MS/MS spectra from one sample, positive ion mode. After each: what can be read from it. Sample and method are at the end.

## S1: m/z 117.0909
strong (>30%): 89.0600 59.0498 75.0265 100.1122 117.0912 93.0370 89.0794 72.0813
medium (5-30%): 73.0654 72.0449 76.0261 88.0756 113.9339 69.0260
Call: Losses from the precursor: C2H4 to 89.0600. Ion formula C6H13O2+; adduct and structure open. A better scan would help confirm this. Some main peaks are unassigned, so the spectrum may be mixed. RT 567 s.

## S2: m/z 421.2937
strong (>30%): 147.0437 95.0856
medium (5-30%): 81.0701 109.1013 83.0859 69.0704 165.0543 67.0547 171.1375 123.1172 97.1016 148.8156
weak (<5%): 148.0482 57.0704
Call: Main product ions: 147.0437 C9H7O2+, 95.0856 C7H11+. Tentatively O=C(C=Cc1ccc(O)cc1)OC(CCCCCCO)CCCCCCCCCO or a related isomer (C25H40O5, [M+H]+). Confidence 0.51. RT 567 s.
Ranked candidates for C25H40O5 [M+H]+: 0.32 O=C(C=Cc1ccc(O)cc1)OC(CCCCCCO)CCCCCCCCCO | 0.68 something else

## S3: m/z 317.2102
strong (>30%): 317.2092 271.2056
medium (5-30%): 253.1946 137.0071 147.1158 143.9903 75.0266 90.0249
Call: Losses from the precursor: CH2O2 to 271.2056, CH2O2 + H2O to 253.1946. Likely formula C20H28O3 ([M+H]+, ion C20H29O3+). Confidence 0.77. RT 568 s.
Ranked candidates for C20H28O3 [M+H]+: 0.11 C=C1CC23CCC1CC2C1(C)CCCC2(C)C(=O)OC(C21)C3O | 0.05 C=C1CC23CC1CCC2C12CCCC(C)(COC1=O)C2C3CO | 0.84 something else

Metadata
Organisms in the study include: Bacteria, Fungi
Acquired on: Q Exactive Plus
Run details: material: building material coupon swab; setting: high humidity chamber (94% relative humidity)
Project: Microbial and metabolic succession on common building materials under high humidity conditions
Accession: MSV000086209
